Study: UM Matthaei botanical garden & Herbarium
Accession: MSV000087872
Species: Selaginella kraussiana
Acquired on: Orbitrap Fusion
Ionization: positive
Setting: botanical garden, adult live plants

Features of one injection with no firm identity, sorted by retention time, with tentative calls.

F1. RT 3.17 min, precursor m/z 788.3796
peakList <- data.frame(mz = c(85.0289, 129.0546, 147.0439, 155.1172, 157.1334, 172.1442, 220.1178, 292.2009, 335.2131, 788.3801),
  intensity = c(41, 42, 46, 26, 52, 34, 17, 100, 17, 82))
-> By mass alone: 172.1442 C8H18N3O+, 85.0289 C4H5O2+. Formula: undetermined. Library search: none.

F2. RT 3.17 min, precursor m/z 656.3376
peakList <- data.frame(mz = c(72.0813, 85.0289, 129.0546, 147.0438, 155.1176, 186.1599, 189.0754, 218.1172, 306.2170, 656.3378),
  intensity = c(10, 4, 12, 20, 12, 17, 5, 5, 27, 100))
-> Tentative composition C31H50N3O12+.
Annotated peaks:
- m/z 656.3378 C31H50N3O12+ precursor
- m/z 306.2170 C17H28N3O2+
- m/z 218.1172 C13H16NO2+
- m/z 189.0754 C8H13O5+
- m/z 186.1599 C9H20N3O+
- m/z 155.1176 C8H15N2O+
- m/z 147.0438 C9H7O2+
- m/z 129.0546 C6H9O3+
- m/z 85.0289 C4H5O2+
- m/z 72.0813 C4H10N+

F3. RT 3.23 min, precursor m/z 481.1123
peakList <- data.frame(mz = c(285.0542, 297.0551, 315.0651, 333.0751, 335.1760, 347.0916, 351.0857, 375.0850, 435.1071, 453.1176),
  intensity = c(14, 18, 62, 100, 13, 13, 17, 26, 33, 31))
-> Neutral losses: CO to 453.1176, CH2O2 to 435.1071. Tentative formulas, best first: C25H21O10+, score 0.85. If C25H21O10+: fragment formulas: 453.1176 C24H21O9+, 435.1071 C24H19O8+, 375.0850 C22H15O6+, 351.0857 C20H15O6+, 347.0916 C21H15O5+, 333.0751 C20H13O5+, 315.0651 C20H11O4+. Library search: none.

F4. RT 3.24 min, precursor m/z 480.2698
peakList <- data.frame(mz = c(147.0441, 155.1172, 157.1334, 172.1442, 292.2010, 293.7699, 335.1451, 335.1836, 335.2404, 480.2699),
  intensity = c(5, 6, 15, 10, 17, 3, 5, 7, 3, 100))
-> By mass alone: 172.1442 C8H18N3O+. Tentative formulas, best first: C24H38N3O7+, score 0.14. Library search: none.

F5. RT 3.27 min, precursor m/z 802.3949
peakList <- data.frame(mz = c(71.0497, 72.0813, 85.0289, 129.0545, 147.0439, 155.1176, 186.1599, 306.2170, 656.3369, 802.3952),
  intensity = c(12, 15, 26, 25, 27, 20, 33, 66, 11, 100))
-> Neutral losses: C6H10O4 to 656.3369. By mass alone: 85.0289 C4H5O2+, 72.0813 C4H10N+, 71.0497 C4H7O+. Formula: undetermined. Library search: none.

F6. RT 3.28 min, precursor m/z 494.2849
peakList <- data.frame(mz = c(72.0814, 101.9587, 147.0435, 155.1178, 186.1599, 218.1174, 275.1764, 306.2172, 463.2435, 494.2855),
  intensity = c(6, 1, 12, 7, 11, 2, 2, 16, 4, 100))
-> Neutral losses: CH5N to 463.2435. By mass alone: 72.0814 C4H10N+. Tentative formulas, best first: C25H40N3O7+, score 0.12. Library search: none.

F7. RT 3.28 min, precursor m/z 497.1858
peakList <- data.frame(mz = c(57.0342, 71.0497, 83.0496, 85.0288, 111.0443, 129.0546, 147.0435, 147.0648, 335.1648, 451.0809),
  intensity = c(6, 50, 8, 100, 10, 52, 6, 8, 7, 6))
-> Tentative composition C20H33O14+.
Annotated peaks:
- m/z 147.0648 C6H11O4+
- m/z 147.0435 C9H7O2+
- m/z 129.0546 C6H9O3+
- m/z 111.0443 C6H7O2+
- m/z 85.0288 C4H5O2+
- m/z 83.0496 C5H7O+
- m/z 71.0497 C4H7O+
- m/z 57.0342 C3H5O+

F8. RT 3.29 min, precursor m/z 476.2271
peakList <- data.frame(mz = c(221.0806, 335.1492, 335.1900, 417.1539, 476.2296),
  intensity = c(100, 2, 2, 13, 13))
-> Tentative composition C25H34NO8+.
Annotated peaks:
- m/z 476.2296 C25H34NO8+ precursor
- m/z 417.1539 C22H25O8+
- m/z 221.0806 C12H13O4+

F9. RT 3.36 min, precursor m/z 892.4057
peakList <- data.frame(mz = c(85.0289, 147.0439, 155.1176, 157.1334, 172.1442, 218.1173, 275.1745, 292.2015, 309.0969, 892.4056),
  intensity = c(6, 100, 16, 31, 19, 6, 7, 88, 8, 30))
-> Tentative composition C43H62N3O17+.
Annotated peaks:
- m/z 892.4056 C43H62N3O17+ precursor
- m/z 309.0969 C15H17O7+
- m/z 292.2015 C16H26N3O2+
- m/z 275.1745 C16H23N2O2+
- m/z 218.1173 C13H16NO2+
- m/z 172.1442 C8H18N3O+
- m/z 157.1334 C8H17N2O+
- m/z 155.1176 C8H15N2O+
- m/z 147.0439 C9H7O2+
- m/z 85.0289 C4H5O2+

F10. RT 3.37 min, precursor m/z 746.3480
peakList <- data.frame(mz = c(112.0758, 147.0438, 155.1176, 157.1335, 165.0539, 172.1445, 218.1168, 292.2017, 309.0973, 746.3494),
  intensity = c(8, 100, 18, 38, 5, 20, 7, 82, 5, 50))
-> Tentative composition C37H52N3O13+.
Annotated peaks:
- m/z 746.3494 C37H52N3O13+ precursor
- m/z 309.0973 C15H17O7+
- m/z 292.2017 C16H26N3O2+
- m/z 218.1168 C13H16NO2+
- m/z 172.1445 C8H18N3O+
- m/z 165.0539 C9H9O3+
- m/z 157.1335 C8H17N2O+
- m/z 155.1176 C8H15N2O+
- m/z 147.0438 C9H7O2+
- m/z 112.0758 C6H10NO+

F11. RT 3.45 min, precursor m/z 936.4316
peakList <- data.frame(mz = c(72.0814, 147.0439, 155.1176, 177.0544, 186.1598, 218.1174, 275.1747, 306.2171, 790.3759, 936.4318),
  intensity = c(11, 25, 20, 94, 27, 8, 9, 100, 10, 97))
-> Neutral losses: C6H10O4 to 790.3759. By mass alone: 72.0814 C4H10N+. Formula: undetermined. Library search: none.

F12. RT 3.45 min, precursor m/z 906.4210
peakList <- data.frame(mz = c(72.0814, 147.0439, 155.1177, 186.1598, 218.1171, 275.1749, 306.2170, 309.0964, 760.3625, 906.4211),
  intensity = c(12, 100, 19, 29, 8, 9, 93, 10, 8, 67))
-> Tentative composition C44H64N3O17+.
Annotated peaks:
- m/z 906.4211 C44H64N3O17+ precursor
- m/z 309.0964 C15H17O7+
- m/z 306.2170 C17H28N3O2+
- m/z 275.1749 C16H23N2O2+
- m/z 218.1171 C13H16NO2+
- m/z 186.1598 C9H20N3O+
- m/z 155.1177 C8H15N2O+
- m/z 147.0439 C9H7O2+
- m/z 72.0814 C4H10N+

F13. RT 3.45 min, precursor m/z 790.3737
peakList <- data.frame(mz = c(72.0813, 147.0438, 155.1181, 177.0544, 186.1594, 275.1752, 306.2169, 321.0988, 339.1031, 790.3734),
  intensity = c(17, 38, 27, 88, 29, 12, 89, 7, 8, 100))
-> By mass alone: 155.1181 C8H15N2O+, 72.0813 C4H10N+. Formula: undetermined. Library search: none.

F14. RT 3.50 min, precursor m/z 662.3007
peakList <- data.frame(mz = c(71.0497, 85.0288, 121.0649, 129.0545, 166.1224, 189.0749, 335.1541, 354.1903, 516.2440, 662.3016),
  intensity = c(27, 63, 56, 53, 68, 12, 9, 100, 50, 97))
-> Neutral losses: C6H10O4 to 516.2440. By mass alone: 121.0649 C8H9O+, 85.0288 C4H5O2+, 71.0497 C4H7O+. Formula: undetermined. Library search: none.

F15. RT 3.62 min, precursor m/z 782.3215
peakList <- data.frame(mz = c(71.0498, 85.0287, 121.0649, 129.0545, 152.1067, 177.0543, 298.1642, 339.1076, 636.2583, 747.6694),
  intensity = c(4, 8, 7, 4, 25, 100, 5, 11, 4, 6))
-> By mass alone: 121.0649 C8H9O+, 85.0287 C4H5O2+. Formula: undetermined. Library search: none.

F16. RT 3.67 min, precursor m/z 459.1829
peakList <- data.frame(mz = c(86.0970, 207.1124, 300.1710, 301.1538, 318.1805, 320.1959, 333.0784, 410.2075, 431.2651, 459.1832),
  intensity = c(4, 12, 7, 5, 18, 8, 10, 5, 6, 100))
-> By mass alone: 86.0970 C5H12N+. Often a marker: 86.0970 (leucine or isoleucine immonium); isomers are possible. Formula: undetermined. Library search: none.

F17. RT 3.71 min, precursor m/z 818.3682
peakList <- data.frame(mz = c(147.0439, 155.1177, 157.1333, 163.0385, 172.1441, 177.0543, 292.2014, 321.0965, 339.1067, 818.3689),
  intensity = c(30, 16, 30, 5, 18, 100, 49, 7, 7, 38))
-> By mass alone: 172.1441 C8H18N3O+. Formula: undetermined. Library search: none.

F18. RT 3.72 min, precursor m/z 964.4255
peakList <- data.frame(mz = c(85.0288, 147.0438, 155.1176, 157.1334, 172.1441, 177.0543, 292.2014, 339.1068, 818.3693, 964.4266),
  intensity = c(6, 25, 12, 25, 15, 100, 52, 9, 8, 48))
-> By mass alone: 172.1441 C8H18N3O+, 85.0288 C4H5O2+. Formula: undetermined. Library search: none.

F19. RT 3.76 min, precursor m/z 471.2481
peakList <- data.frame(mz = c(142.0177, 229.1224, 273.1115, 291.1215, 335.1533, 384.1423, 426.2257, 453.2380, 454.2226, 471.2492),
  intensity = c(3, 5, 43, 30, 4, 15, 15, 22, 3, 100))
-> Tentative composition C26H35N2O6+.
Annotated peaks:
- m/z 471.2492 C26H35N2O6+ precursor
- m/z 454.2226 C26H32NO6+
- m/z 453.2380 C26H33N2O5+
- m/z 426.2257 C25H32NO5+
- m/z 291.1215 C16H19O5+
- m/z 273.1115 C16H17O4+
- m/z 229.1224 C15H17O2+

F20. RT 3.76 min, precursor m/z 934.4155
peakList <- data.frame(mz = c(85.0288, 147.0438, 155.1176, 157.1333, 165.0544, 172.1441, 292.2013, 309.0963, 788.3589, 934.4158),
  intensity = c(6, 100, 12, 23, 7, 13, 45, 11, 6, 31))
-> Tentative composition C45H64N3O18+.
Annotated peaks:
- m/z 934.4158 C45H64N3O18+ precursor
- m/z 788.3589 C39H54N3O14+
- m/z 309.0963 C15H17O7+
- m/z 292.2013 C16H26N3O2+
- m/z 172.1441 C8H18N3O+
- m/z 165.0544 C9H9O3+
- m/z 157.1333 C8H17N2O+
- m/z 155.1176 C8H15N2O+
- m/z 147.0438 C9H7O2+
- m/z 85.0288 C4H5O2+

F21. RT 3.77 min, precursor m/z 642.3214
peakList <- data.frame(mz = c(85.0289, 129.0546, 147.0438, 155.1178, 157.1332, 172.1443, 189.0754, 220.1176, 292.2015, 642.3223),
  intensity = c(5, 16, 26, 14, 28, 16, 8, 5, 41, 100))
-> Tentative composition C30H48N3O12+.
Annotated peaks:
- m/z 642.3223 C30H48N3O12+ precursor
- m/z 292.2015 C16H26N3O2+
- m/z 220.1176 C9H18NO5+
- m/z 189.0754 C8H13O5+
- m/z 172.1443 C8H18N3O+
- m/z 157.1332 C8H17N2O+
- m/z 155.1178 C8H15N2O+
- m/z 147.0438 C9H7O2+
- m/z 129.0546 C6H9O3+
- m/z 85.0289 C4H5O2+

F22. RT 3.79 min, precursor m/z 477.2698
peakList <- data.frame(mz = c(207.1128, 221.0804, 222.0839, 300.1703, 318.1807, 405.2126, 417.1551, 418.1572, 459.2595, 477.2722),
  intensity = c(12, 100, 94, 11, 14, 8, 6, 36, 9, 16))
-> C24H37N4O6+; most likely C24H36N4O6 as [M+H]+. No structure assigned. This scan alone may not settle the call.
Annotated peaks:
- m/z 477.2722 C24H37N4O6+ precursor
- m/z 459.2595 C24H35N4O5+
- m/z 405.2126 C20H29N4O5+
- m/z 318.1807 C17H24N3O3+
- m/z 300.1703 C17H22N3O2+
- m/z 221.0804 C12H13O4+
- m/z 207.1128 C11H15N2O2+

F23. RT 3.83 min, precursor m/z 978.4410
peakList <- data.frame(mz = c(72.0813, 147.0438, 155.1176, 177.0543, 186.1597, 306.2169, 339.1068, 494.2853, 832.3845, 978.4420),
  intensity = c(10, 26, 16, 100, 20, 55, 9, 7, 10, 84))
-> Tentative composition C47H68N3O19+.
Annotated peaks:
- m/z 978.4420 C47H68N3O19+ precursor
- m/z 339.1068 C16H19O8+
- m/z 306.2169 C17H28N3O2+
- m/z 186.1597 C9H20N3O+
- m/z 177.0543 C10H9O3+
- m/z 155.1176 C8H15N2O+
- m/z 147.0438 C9H7O2+
- m/z 72.0813 C4H10N+

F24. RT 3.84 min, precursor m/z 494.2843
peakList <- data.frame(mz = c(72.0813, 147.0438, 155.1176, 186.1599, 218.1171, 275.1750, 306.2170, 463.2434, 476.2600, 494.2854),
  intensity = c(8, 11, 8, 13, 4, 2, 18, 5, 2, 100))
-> Neutral losses: CH5N to 463.2434. By mass alone: 72.0813 C4H10N+. Tentative formulas, best first: C29H40N3O2S+, score 0.10. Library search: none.

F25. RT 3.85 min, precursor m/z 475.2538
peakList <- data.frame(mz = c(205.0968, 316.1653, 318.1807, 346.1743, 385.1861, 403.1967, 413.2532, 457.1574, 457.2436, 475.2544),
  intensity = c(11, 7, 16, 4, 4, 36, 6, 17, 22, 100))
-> Tentative composition C24H35N4O6+.
Annotated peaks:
- m/z 475.2544 C24H35N4O6+ precursor
- m/z 457.2436 C24H33N4O5+
- m/z 403.1967 C20H27N4O5+
- m/z 385.1861 C20H25N4O4+
- m/z 318.1807 C17H24N3O3+
- m/z 316.1653 C17H22N3O3+
- m/z 205.0968 C11H13N2O2+

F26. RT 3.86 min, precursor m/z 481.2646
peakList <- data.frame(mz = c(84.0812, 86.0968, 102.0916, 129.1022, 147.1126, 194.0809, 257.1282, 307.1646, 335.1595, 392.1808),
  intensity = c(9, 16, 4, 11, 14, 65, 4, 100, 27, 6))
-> By mass alone: 147.1126 C6H15N2O2+, 86.0968 C5H12N+, 84.0812 C5H10N+. Often a marker: 86.0968 (leucine or isoleucine immonium); isomers are possible. Tentative formulas, best first: C23H37N4O7+, score 0.46. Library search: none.

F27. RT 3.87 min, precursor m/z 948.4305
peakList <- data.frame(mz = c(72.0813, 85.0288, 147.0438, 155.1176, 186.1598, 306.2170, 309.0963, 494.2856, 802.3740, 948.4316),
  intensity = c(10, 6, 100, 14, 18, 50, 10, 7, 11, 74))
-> Neutral losses: C6H10O4 to 802.3740. By mass alone: 85.0288 C4H5O2+, 72.0813 C4H10N+. Formula: undetermined. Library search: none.

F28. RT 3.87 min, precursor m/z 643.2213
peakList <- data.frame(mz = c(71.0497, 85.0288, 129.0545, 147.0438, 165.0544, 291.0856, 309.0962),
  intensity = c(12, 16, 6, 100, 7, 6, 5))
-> By mass alone: 85.0288 C4H5O2+, 71.0497 C4H7O+. Tentative formulas, best first: C29H39O16+, score 0.49; C27H40NaO16+, score 0.39. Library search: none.

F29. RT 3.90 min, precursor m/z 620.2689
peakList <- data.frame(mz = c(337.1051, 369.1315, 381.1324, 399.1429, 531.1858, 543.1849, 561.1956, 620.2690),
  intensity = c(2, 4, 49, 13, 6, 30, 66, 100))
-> Neutral losses: C3H9N to 561.1956. Tentative formulas, best first: C29H43NNaO12+, score 0.18. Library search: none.

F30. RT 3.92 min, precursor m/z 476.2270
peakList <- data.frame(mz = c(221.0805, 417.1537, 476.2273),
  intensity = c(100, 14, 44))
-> Tentative composition C25H34NO8+.
Annotated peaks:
- m/z 476.2273 C25H34NO8+ precursor
- m/z 417.1537 C22H25O8+
- m/z 221.0805 C12H13O4+

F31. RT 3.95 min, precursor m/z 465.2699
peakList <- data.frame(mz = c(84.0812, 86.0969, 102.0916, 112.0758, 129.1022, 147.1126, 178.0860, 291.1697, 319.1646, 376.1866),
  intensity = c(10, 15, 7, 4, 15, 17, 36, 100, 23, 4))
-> Tentative composition C23H37N4O6+.
Annotated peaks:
- m/z 376.1866 C19H26N3O5+
- m/z 319.1646 C17H23N2O4+
- m/z 291.1697 C16H23N2O3+
- m/z 178.0860 C10H12NO2+
- m/z 147.1126 C6H15N2O2+
- m/z 129.1022 C6H13N2O+
- m/z 102.0916 C5H12NO+
- m/z 86.0969 C5H12N+
- m/z 84.0812 C5H10N+

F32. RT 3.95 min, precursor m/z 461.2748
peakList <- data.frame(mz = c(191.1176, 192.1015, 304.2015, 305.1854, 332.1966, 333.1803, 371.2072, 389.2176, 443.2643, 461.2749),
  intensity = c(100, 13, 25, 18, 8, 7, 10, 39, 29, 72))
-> Tentatively CCC(C)C1NC(=O)C(N)Cc2cc(ccc2OC)C=CNC(=O)C(C(C)(O)CC)NC1=O or a related isomer (C24H36N4O5, [M+H]+). Class: Polypeptides.
Annotated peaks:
- m/z 461.2749 C24H37N4O5+ precursor
- m/z 443.2643 C24H35N4O4+
- m/z 389.2176 C20H29N4O4+
- m/z 371.2072 C20H27N4O3+
- m/z 333.1803 C18H25N2O4+
- m/z 332.1966 C18H26N3O3+
- m/z 305.1854 C17H25N2O3+
- m/z 304.2015 C17H26N3O2+
- m/z 192.1015 C11H14NO2+
- m/z 191.1176 C11H15N2O+
Chance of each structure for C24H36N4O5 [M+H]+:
- CCC(C)C1NC(=O)C(N)Cc2cc(ccc2OC)C=CNC(=O)C(C(C)(O)CC)NC1=O (37%)
- other (63%)

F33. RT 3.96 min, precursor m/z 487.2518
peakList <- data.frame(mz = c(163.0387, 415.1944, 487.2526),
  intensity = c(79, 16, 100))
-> Tentative formulas, best first: C22H40NaO10+, score 0.47; C28H39O5S+, score 0.19. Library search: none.

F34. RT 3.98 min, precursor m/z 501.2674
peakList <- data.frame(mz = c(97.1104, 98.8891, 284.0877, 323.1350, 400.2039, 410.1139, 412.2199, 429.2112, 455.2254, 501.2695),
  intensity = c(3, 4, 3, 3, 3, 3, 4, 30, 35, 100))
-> Tentative composition C23H42NaO10+. This ion alone may not settle the call.
